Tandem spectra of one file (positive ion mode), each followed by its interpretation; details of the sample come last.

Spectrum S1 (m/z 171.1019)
85.065:0.067 C5H9O+ (loss of C4H6O2)
99.046:0.114
101.024:0.318 C4H5O3+ (loss of C5H10)
107.087:0.265
108.914:0.067
111.040:0.070
125.096:0.077 C8H13O+ (loss of CH2O2)
135.081:0.136 C9H11O+ (loss of 2 H2O)
153.092:0.073 C9H13O2+ (loss of H2O)
171.102:1.000 C9H15O3+ (precursor)
Interpretation: Likely formula C9H14O3 ([M+H]+, ion C9H15O3+). Confidence 0.85. RT = 4.1 min.
Ranked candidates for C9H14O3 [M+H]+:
  4-methoxy-2-propyl-2,3-dihydropyran-6-one, CCCC1CC(OC)=CC(=O)O1, p=11%
  not listed, p=89%

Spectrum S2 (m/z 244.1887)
162.100:0.107
173.128:0.078
180.182:0.079
191.148:0.083
198.182:0.088
208.170:0.076 C13H22NO+ (loss of 2 H2O)
211.167:0.078
225.143:0.089
226.180:1.000 C13H24NO2+ (loss of H2O)
244.189:0.209 C13H26NO3+ (precursor)
Interpretation: Ion formula probably C13H26NO3+. Confidence 0.69. RT = 4.1 min.
Ranked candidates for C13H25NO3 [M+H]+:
  N-Undecanoylglycine, CCCCCCCCCCC(=O)NCC(=O)O, p=14%
  not listed, p=86%

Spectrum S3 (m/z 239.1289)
85.099:0.036
95.049:0.034
105.032:0.158
117.089:0.168
123.043:0.040 C7H7O2+
162.099:0.043
163.075:1.000 C10H11O2+ (loss of C3H8O2)
164.081:0.052
181.121:0.033
239.132:0.076
Interpretation: Likely formula C13H18O4 ([M+H]+, ion C13H19O4+). A better scan would help confirm this. Confidence 0.83. RT = 4.1 min.
Ranked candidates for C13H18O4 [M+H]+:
  1-(2-hydroxypropoxy)propan-2-yl benzoate, CC(O)COCC(C)OC(=O)c1ccccc1, p=29%
  1-(1-hydroxypropan-2-yloxy)propan-2-yl benzoate, CC(CO)OCC(C)OC(=O)c1ccccc1, p=6%
  not listed, p=65%

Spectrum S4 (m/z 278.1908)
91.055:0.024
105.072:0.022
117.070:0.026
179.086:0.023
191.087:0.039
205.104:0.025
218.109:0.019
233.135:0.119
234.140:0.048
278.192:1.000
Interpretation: The ion is C20H24N+. A better scan would help confirm this. RT = 4.1 min

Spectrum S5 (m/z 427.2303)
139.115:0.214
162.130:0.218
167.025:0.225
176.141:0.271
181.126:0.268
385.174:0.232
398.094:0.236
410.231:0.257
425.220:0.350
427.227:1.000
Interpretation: The ion is C20H36NaO8+. This ion alone may not settle the call. Some main peaks are unassigned, so the spectrum may be mixed. RT = 4.1 min

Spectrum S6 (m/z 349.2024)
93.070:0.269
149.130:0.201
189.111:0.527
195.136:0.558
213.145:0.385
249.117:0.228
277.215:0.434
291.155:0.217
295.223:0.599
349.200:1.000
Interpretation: Ion formula probably C20H29O5+. A better scan would help confirm this. Some main peaks are unassigned, so the spectrum may be mixed. RT = 4.1 min

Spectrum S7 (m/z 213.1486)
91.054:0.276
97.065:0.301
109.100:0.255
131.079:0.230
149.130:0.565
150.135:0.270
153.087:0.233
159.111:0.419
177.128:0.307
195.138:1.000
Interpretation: The ion is C12H21O3+. Some main peaks are unassigned, so the spectrum may be mixed. RT = 4.2 min

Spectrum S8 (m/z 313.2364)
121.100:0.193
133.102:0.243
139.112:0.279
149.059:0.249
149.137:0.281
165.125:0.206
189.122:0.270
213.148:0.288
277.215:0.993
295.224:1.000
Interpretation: The ion is C18H33O4+. RT = 4.2 min

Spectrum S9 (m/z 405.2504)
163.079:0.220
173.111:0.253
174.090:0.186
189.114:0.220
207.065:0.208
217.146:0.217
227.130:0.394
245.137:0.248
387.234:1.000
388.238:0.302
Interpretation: Ion formula probably C20H37O8+. A better scan would help confirm this. RT = 4.2 min

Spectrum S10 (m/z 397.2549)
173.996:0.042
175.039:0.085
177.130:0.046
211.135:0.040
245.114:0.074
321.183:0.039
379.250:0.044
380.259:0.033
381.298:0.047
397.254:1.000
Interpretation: Ion formula probably C20H38NaO6+. This ion alone may not settle the call. RT = 4.2 min

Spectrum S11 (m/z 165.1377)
82.067:0.169
96.079:0.127
97.080:0.226
104.056:0.153
111.117:0.556 C8H15+ (loss of C2H2N2)
138.129:1.000 C9H16N+ (loss of HCN)
156.135:0.182
Interpretation: Likely formula C10H16N2 ([M+H]+, ion C10H17N2+). A better scan would help confirm this. Confidence 0.77. RT = 4.3 min.
Ranked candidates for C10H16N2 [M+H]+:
  2,5-diisocyano-2,5-dimethylhexane, [C-]#[N+]C(C)(C)CCC(C)(C)[N+]#[C-], p=25%
  1,8-diisocyanooctane, [C-]#[N+]CCCCCCCC[N+]#[C-], p=11%
  2,2,5,5-tetramethylhexanedinitrile, CC(C)(C#N)CCC(C)(C)C#N, p=8%
  2,5-diisocyano-2,4-dimethylhexane, [C-]#[N+]C(C)C(C)CC(C)(C)[N+]#[C-], p=4%
  not listed, p=52%

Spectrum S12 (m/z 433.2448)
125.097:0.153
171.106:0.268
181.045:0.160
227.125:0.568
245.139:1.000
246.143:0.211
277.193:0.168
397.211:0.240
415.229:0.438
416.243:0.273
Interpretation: The ion is C21H37O9+. A better scan would help confirm this. RT = 4.3 min

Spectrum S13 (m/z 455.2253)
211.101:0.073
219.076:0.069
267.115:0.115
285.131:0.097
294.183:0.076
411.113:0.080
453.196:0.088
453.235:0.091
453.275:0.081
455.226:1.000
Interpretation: Ion formula probably C21H36NaO9+. This ion alone may not settle the call. RT = 4.3 min

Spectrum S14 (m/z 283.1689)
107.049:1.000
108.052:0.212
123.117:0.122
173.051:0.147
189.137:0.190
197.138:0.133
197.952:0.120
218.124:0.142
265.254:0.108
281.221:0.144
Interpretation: The ion is C19H23O2+. A better scan would help confirm this. RT = 4.3 min

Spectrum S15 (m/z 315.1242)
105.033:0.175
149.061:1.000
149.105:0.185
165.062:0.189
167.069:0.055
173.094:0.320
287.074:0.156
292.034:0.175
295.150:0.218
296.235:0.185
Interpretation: Ion formula probably C18H19O5+. A better scan would help confirm this. Some main peaks are unassigned, so the spectrum may be mixed. RT = 4.4 min

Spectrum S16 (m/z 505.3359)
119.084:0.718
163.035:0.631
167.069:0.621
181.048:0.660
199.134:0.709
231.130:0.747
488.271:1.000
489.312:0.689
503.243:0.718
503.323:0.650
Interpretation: Ion formula probably C24H50NaO9+. This ion alone may not settle the call. RT = 4.4 min

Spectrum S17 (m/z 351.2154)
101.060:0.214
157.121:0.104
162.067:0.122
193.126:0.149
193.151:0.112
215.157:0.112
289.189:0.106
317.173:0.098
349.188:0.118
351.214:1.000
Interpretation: Ion formula probably C20H31O5+. A better scan would help confirm this. RT = 4.5 min

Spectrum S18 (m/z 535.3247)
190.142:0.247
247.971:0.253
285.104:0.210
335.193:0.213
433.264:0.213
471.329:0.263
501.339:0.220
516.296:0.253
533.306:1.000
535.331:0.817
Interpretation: Precursor loses H2S to 501.339. Formula: undetermined. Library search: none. RT = 4.5 min

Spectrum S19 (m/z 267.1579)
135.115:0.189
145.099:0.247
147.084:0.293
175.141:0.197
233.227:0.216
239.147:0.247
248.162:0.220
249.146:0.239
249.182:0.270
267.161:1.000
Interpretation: Ion formula probably C15H23O4+. A better scan would help confirm this. Some main peaks are unassigned, so the spectrum may be mixed. RT = 4.5 min

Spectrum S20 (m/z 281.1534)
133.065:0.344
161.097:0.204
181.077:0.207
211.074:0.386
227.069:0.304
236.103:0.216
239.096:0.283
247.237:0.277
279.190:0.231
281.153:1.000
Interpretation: Ion formula probably C19H21O2+. Some main peaks are unassigned, so the spectrum may be mixed. RT = 4.6 min

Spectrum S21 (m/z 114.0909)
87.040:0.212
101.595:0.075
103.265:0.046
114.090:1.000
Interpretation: Ion formula probably C6H12NO+. May be an in-source fragment. RT = 4.7 min

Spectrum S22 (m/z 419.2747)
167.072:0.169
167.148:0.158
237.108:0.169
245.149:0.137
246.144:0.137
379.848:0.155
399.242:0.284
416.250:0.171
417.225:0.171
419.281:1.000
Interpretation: Ion formula probably C25H39O5+. A better scan would help confirm this. Some main peaks are unassigned, so the spectrum may be mixed. RT = 4.7 min

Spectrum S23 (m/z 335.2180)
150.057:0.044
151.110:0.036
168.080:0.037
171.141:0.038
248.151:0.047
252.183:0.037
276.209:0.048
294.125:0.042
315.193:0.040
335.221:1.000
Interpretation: Ion formula probably C20H31O4+. A better scan would help confirm this. RT = 4.7 min

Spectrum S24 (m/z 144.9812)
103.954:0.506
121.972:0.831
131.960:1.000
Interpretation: Likely inorganic or metal-containing ion. Confidence 0.80. RT = 4.8 min

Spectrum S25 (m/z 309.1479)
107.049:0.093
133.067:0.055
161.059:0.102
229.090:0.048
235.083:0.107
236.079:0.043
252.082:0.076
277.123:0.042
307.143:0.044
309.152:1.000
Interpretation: Precursor loses CH4O to 277.123. Formula: undetermined. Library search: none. RT = 4.8 min

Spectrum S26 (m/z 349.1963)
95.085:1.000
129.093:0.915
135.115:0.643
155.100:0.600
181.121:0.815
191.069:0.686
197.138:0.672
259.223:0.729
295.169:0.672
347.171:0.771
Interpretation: Ion formula probably C18H30NaO5+. This ion alone may not settle the call. RT = 4.8 min

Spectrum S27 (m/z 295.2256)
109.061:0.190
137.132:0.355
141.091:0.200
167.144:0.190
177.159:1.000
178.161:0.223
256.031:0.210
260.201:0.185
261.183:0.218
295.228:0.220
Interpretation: Ion formula probably C18H31O3+. Some main peaks are unassigned, so the spectrum may be mixed. RT = 4.9 min

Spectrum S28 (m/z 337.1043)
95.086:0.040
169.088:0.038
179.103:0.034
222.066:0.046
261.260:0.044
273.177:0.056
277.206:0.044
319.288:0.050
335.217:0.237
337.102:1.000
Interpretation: Ion formula probably C18H18NaO5+. This ion alone may not settle the call. RT = 5.0 min

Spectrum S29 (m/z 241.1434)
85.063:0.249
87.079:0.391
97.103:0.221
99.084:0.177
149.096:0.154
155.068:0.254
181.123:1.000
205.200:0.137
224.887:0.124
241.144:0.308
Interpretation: Ion formula probably C13H21O4+. This spectrum alone may not be enough to confirm it. Some main peaks are unassigned, so the spectrum may be mixed. RT = 5.0 min

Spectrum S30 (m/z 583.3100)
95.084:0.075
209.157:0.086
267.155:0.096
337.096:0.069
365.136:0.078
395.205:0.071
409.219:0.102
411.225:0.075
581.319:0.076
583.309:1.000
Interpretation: The ion is C28H48NaO11+. This ion alone may not settle the call. RT = 5.0 min

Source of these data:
Acquired on: maXis
This injection: run type: blank
Study: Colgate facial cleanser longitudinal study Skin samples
Tags: Facial cleanser, skin, temporal
